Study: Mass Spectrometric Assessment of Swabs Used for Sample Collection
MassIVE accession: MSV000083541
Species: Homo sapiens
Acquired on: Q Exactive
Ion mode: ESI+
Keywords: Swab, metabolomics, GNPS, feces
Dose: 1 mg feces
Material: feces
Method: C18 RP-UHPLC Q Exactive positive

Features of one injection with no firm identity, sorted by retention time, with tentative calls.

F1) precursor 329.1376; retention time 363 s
164.0786|5
163.0753|100 (C10H11O2+ loss of C9H10O3)
150.0631|3
149.0597|74 (C9H9O2+ loss of C10H12O3)
120.0524|1
119.0491|43 (C8H7O+)
109.0647|2
105.0334|12 (C7H5O+)
91.0541|2
Interpretation: Tentatively 2-(2-benzoyloxyethoxy)ethyl 4-methylbenzoate, Cc1ccc(C(=O)OCCOCCOC(=O)c2ccccc2)cc1 (C19H20O5, [M+H]+). Class: Benzene and substituted derivatives. Confidence 0.62.
Candidates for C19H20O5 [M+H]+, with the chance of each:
- 2-(2-benzoyloxyethoxy)ethyl 4-methylbenzoate, Cc1ccc(C(=O)OCCOCCOC(=O)c2ccccc2)cc1: 0.62
- other: 0.38

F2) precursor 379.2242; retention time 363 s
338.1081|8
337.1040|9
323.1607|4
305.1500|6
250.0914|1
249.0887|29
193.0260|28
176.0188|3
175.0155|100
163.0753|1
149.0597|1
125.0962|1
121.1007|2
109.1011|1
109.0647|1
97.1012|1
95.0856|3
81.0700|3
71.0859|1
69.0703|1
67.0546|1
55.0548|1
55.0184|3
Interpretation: Candidate ion formulas, none certain: C18H36O6P+, score 0.20.

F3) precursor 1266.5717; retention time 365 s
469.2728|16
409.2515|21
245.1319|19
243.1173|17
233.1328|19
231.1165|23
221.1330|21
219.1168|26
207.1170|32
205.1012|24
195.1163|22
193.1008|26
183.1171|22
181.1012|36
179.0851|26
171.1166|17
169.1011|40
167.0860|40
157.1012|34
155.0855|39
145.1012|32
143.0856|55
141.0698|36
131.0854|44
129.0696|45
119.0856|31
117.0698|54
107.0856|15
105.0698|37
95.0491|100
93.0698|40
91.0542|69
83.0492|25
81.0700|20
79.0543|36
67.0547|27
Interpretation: By mass alone: 171.1166 C13H15+, 169.1011 C13H13+, 157.1012 C12H13+, 155.0855 C12H11+, 145.1012 C11H13+, 143.0856 C11H11+, 141.0698 C11H9+, 131.0854 C10H11+, 129.0696 C10H9+, 119.0856 C9H11+, 117.0698 C9H9+, 107.0856 C8H11+, 105.0698 C8H9+, 93.0698 C7H9+, 91.0542 C7H7+, 81.0700 C6H9+, 79.0543 C6H7+, 67.0547 C5H7+. Possible markers: 91.0542 (benzyl or tropylium).

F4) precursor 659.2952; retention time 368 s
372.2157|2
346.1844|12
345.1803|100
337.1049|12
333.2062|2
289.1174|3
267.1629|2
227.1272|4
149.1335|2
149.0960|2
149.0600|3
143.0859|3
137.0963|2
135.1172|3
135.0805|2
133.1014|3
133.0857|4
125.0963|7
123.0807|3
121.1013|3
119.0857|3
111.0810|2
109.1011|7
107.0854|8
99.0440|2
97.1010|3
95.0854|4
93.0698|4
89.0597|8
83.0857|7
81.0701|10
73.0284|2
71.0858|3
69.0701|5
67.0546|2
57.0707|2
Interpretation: By mass alone: 125.0963 C8H13O+, 109.1011 C8H13+, 107.0854 C8H11+, 89.0597 C4H9O2+, 83.0857 C6H11+, 81.0701 C6H9+.

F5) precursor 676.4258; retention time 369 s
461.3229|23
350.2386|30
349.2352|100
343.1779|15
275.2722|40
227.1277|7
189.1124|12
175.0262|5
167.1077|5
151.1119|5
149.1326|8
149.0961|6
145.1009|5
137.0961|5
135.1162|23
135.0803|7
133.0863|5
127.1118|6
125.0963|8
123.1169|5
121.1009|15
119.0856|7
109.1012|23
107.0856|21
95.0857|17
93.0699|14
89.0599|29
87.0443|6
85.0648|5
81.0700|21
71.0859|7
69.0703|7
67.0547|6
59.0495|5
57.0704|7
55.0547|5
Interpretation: By mass alone: 151.1119 C10H15O+, 149.1326 C11H17+, 135.1162 C10H15+, 133.0863 C6H13O3+, 125.0963 C8H13O+, 121.1009 C9H13+, 119.0856 C9H11+, 109.1012 C8H13+, 107.0856 C8H11+, 95.0857 C7H11+, 93.0699 C7H9+, 89.0599 C4H9O2+, 87.0443 C4H7O2+, 81.0700 C6H9+, 71.0859 C5H11+, 69.0703 C5H9+, 67.0547 C5H7+, 57.0704 C4H9+. Possible markers: 89.0599 (polyethylene glycol unit).

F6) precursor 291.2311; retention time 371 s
291.2310|9 (C17H32NaO2+ (precursor))
251.2369|15 (C17H31O+ loss of HNaO)
233.2265|29 (C17H29+ loss of H3NaO2)
227.0959|8
179.1066|15
165.0910|25
163.1481|4 (C12H19+ loss of C5H13NaO2)
151.0966|6
149.1328|14 (C11H17+ loss of C6H15NaO2)
147.1168|5 (C11H15+ loss of C6H17NaO2)
137.1326|10 (C10H17+ loss of C7H15NaO2)
135.1167|35 (C10H15+ loss of C7H17NaO2)
135.0807|5
133.1011|9 (C10H13+ loss of C7H19NaO2)
123.1167|15 (C9H15+ loss of C8H17NaO2)
121.1011|51 (C9H13+ loss of C8H19NaO2)
119.0853|8 (C9H11+ loss of C8H21NaO2)
109.1012|36 (C8H13+ loss of C9H19NaO2)
107.0855|44 (C8H11+ loss of C9H21NaO2)
105.0697|13 (C8H9+ loss of C9H23NaO2)
97.1013|8 (C7H13+ loss of C10H19NaO2)
97.0648|5 (C6H9O+ loss of C11H23NaO)
95.0855|94 (C7H11+ loss of C10H21NaO2)
95.0492|7 (C6H7O+ loss of C11H25NaO)
93.0699|68 (C7H9+ loss of C10H23NaO2)
91.0541|20 (C7H7+)
89.0597|20
85.1014|10 (C6H13+)
83.0856|13 (C6H11+)
81.0700|100 (C6H9+)
79.0544|49 (C6H7+)
71.0860|12 (C5H11+)
69.0702|19 (C5H9+)
67.0546|95 (C5H7+)
57.0703|11 (C4H9+)
55.0547|18 (C4H7+)
Interpretation: Best ion formula, uncertain: C17H32NaO2+. Another ion of the same compound would help confirm this. Confidence 0.89.

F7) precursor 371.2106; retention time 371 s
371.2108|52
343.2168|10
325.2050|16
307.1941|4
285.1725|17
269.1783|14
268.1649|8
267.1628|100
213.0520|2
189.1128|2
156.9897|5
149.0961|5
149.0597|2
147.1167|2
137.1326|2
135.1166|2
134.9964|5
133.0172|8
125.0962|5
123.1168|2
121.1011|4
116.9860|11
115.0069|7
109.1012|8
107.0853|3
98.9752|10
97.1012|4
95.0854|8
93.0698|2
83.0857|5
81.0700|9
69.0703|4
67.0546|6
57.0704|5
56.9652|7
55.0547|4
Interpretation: Mass differences fit CO to 343.2168, CH2O2 to 325.2050. By mass alone: 109.1012 C8H13+, 95.0854 C7H11+, 81.0700 C6H9+, 67.0546 C5H7+. Candidate ion formulas, none certain: C17H31N4O3S+, score 0.43.

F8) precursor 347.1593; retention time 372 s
347.1583|100 (C14H29NaO6P+ (precursor))
306.2288|9
291.0959|52 (C10H21NaO6P+ loss of C4H8)
251.1443|7
235.0329|17 (C6H13NaO6P+ loss of C8H16)
225.2656|5
209.0955|5
172.1710|5
164.0797|6
163.0755|47 (C10H11O2+ loss of C4H18NaO4P)
155.0681|9 (C6H12NaO3+ loss of C8H17O3P)
149.0594|32 (C9H9O2+ loss of C5H20NaO4P)
125.0960|5 (C8H13O+)
123.1166|5 (C9H15+)
121.1008|18 (C9H13+)
119.0488|8 (C8H7O+)
115.0544|5 (C9H7+)
111.0801|5 (C7H11O+)
109.1012|17 (C8H13+)
107.0856|8 (C8H11+)
105.0335|20 (C7H5O+)
99.0804|5 (C6H11O+)
97.1009|9 (C7H13+)
95.0856|33 (C7H11+)
93.0703|5 (C7H9+)
83.0855|6 (C6H11+)
81.0698|23 (C6H9+)
79.0545|5 (C6H7+)
71.0857|9 (C5H11+)
69.0701|9 (C5H9+)
67.0545|17 (C5H7+)
57.0703|8 (C4H9+)
55.0547|6 (C4H7+)
Interpretation: Likely formula C14H29O6P ([M+Na]+, ion C14H29NaO6P+). Another ion of the same compound would help confirm this. Confidence 0.76.

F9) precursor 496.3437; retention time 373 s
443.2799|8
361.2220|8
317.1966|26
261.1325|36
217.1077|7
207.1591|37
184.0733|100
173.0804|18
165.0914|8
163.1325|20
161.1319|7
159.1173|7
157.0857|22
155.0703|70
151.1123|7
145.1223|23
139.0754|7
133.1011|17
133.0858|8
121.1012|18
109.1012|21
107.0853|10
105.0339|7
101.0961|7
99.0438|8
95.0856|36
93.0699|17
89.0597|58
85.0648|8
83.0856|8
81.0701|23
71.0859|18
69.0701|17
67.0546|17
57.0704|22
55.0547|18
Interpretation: By mass alone: 163.1325 C8H19O3+, 161.1319 C12H17+, 159.1173 C12H15+, 151.1123 C10H15O+, 133.1011 C10H13+, 121.1012 C9H13+, 109.1012 C8H13+, 107.0853 C8H11+, 95.0856 C7H11+, 93.0699 C7H9+, 89.0597 C4H9O2+, 83.0856 C6H11+, 81.0701 C6H9+, 71.0859 C5H11+, 69.0701 C5H9+, 67.0546 C5H7+, 57.0704 C4H9+, 55.0547 C4H7+. Possible markers: 89.0597 (polyethylene glycol unit). Candidate ion formulas, none certain: C31H46NO4+, score 0.26.

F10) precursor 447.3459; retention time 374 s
447.3511|4 (C28H47O4+ (precursor))
429.3379|9 (C28H45O3+ loss of H2O)
401.3412|24 (C27H45O2+ loss of CH2O2)
261.2569|5 (C19H33+ loss of C9H14O4)
239.0011|4
179.1068|8 (C11H15O2+)
163.1480|4 (C12H19+)
163.0756|7 (C10H11O2+)
154.0948|4
153.0910|100 (C9H13O2+)
149.1325|4 (C11H17+)
135.1168|7 (C10H15+)
133.1011|6 (C10H13+)
125.0961|4 (C8H13O+)
123.1166|5 (C9H15+)
121.1012|8 (C9H13+)
119.0855|4 (C9H11+)
113.0598|4 (C6H9O2+)
111.0802|5 (C7H11O+)
109.1012|11 (C8H13+)
109.0646|9 (C7H9O+)
107.0856|7 (C8H11+)
105.0336|17 (C7H5O+)
97.1012|7 (C7H13+)
95.0854|14 (C7H11+)
95.0491|5 (C6H7O+)
93.0699|7 (C7H9+)
83.0858|5 (C6H11+)
81.0700|13 (C6H9+)
71.0858|8 (C5H11+)
71.0496|5 (C4H7O+)
69.0703|6 (C5H9+)
69.0338|15 (C4H5O+)
67.0546|5 (C5H7+)
57.0703|6 (C4H9+)
55.0548|4 (C4H7+)
Interpretation: Best ion formula, uncertain: C28H47O4+. A better scan would help confirm this. Confidence 0.89.

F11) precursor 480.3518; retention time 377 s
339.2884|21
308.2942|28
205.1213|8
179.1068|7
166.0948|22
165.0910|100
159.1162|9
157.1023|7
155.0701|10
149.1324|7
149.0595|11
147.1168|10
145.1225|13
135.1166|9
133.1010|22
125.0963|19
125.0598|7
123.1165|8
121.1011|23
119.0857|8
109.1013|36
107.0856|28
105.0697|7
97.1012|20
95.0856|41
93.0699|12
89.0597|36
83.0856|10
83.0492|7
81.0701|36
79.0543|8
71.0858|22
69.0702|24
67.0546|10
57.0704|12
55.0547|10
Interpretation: By mass alone: 159.1162 C12H15+, 149.1324 C11H17+, 147.1168 C11H15+, 145.1225 C8H17O2+, 135.1166 C10H15+, 133.1010 C10H13+, 125.0963 C8H13O+, 123.1165 C9H15+, 121.1011 C9H13+, 119.0857 C9H11+, 109.1013 C8H13+, 107.0856 C8H11+, 105.0697 C8H9+, 97.1012 C7H13+, 95.0856 C7H11+, 93.0699 C7H9+, 89.0597 C4H9O2+, 83.0856 C6H11+, 81.0701 C6H9+, 79.0543 C6H7+, 71.0858 C5H11+, 69.0702 C5H9+, 67.0546 C5H7+, 57.0704 C4H9+, 55.0547 C4H7+. Possible markers: 89.0597 (polyethylene glycol unit). Candidate ion formulas, none certain: C24H50NO8+, score 0.50; C28H50NO3S+, score 0.19.

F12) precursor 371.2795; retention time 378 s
371.2754|17 (C21H39O5+ (precursor))
353.2684|71 (C21H37O4+ loss of H2O)
279.2311|49 (C18H31O2+ loss of C3H8O3)
251.2366|8 (C17H31O+ loss of C4H8O4)
183.1380|25 (C11H19O2+ loss of C10H20O3)
169.1223|91 (C10H17O2+)
163.0756|8 (C10H11O2+)
153.1272|18 (C10H17O+)
149.1326|16 (C11H17+)
147.1168|16 (C11H15+)
145.1012|14 (C11H13+)
139.1115|15 (C9H15O+)
137.1325|15 (C10H17+)
135.1170|37 (C10H15+)
133.1011|8 (C10H13+)
127.1117|29 (C8H15O+)
125.0958|8 (C8H13O+)
123.1170|33 (C9H15+)
121.1011|33 (C9H13+)
109.1012|72 (C8H13+)
107.0855|31 (C8H11+)
105.0700|8 (C8H9+)
99.0805|23 (C6H11O+)
97.1012|19 (C7H13+)
95.0855|100 (C7H11+)
93.0700|29 (C7H9+)
91.0543|8 (C7H7+)
83.0854|27 (C6H11+)
81.0700|94 (C6H9+)
79.0544|16 (C6H7+)
71.0858|20 (C5H11+)
69.0701|39 (C5H9+)
67.0546|39 (C5H7+)
57.0704|58 (C4H9+)
57.0339|9 (C3H5O+)
55.0548|8 (C4H7+)
Interpretation: Tentatively the lipid MG 18:2;O (C21H38O5, [M+H]+). Confidence 0.62.

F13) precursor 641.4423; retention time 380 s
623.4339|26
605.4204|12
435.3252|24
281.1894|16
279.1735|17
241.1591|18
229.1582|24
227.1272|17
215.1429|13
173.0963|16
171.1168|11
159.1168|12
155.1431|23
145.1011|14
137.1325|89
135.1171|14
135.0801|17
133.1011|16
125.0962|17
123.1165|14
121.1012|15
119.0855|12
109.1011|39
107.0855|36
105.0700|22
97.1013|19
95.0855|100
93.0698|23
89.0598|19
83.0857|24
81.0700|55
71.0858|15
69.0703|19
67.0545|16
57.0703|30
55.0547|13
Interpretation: Mass differences fit H2O to 623.4339, 2 H2O to 605.4204. Candidate ion formulas, none certain: C39H61O7+, score 0.86. The first would be C39H60O7 as [M+H]+. Assuming C39H61O7+: fragment formulas: 623.4339 C39H59O6+, 605.4204 C39H57O5+, 435.3252 C30H43O2+, 281.1894 C20H25O+, 279.1735 C20H23O+, 241.1591 C17H21O+, 229.1582 C16H21O+, 227.1272 C12H19O4+, 215.1429 C15H19O+, 173.0963 C12H13O+, 171.1168 C13H15+, 159.1168 C12H15+, 155.1431 C10H19O+, 145.1011 C11H13+, 137.1325 C10H17+, 135.1171 C10H15+, 135.0801 C9H11O+, 133.1011 C10H13+, 125.0962 C8H13O+, 123.1165 C9H15+, 121.1012 C9H13+, 119.0855 C9H11+, 109.1011 C8H13+, 107.0855 C8H11+, 105.0700 C8H9+, 97.1013 C7H13+, 95.0855 C7H11+, 93.0698 C7H9+, 83.0857 C6H11+, 81.0700 C6H9+, 71.0858 C5H11+, 69.0703 C5H9+, 67.0545 C5H7+, 57.0703 C4H9+, 55.0547 C4H7+.

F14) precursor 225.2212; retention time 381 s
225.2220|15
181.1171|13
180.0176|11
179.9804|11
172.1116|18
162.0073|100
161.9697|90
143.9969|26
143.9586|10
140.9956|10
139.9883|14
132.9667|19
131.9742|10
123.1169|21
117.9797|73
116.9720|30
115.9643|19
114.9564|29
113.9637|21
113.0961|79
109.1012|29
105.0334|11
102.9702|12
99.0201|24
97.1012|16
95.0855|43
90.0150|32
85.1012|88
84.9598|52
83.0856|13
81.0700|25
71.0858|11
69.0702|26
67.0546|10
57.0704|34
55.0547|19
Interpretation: Composition C15H29O+; not identified further. A better scan would help confirm this. Much of the strong signal is not assigned to this ion.

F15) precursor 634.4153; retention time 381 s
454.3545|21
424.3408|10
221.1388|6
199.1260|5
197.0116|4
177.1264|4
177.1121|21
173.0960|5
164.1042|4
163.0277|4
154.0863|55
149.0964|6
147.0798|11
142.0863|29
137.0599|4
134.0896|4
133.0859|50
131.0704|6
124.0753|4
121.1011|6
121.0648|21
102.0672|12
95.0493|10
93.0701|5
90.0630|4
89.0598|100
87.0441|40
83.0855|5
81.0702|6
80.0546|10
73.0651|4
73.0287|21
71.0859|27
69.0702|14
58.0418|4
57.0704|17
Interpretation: Mass differences fit C6H12O6 to 454.3545. By mass alone: 149.0964 C10H13O+, 121.1011 C9H13+, 95.0493 C6H7O+, 89.0598 C4H9O2+, 87.0441 C4H7O2+, 83.0855 C6H11+, 81.0702 C6H9+, 73.0287 C3H5O2+, 71.0859 C5H11+, 69.0702 C5H9+, 57.0704 C4H9+. Possible markers: 89.0598 (polyethylene glycol unit). Candidate ion formulas, none certain: C32H60NO11+, score 0.47.

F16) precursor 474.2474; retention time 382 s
457.3302|15
439.3250|5
428.1770|6
423.1707|8
410.1657|10
406.1648|9
405.1620|71
388.1569|9
387.1513|100
369.1410|6
351.1313|7
291.1586|40 (C17H23O4+ loss of C9H13NO3)
265.1433|18 (C15H21O4+)
247.1323|16 (C15H19O3+)
183.1173|9 (C14H15+)
163.0755|6 (C10H11O2+)
149.0597|52 (C9H9O2+)
147.1169|4 (C11H15+)
145.1010|5 (C11H13+)
133.1011|5 (C10H13+)
129.0699|5 (C10H9+)
125.0962|5 (C8H13O+)
123.1170|6 (C9H15+)
121.1011|8 (C9H13+)
119.0854|6 (C9H11+)
109.1012|11 (C8H13+)
107.0857|10 (C8H11+)
105.0336|43 (C7H5O+)
97.1011|6 (C7H13+)
95.0854|14 (C7H11+)
93.0698|7 (C7H9+)
83.0856|7 (C6H11+)
81.0701|11 (C6H9+)
71.0857|9 (C5H11+)
69.0702|8 (C5H9+)
57.0702|6 (C4H9+)
Interpretation: Best ion formula, uncertain: C26H36NO7+. Confidence 0.63.
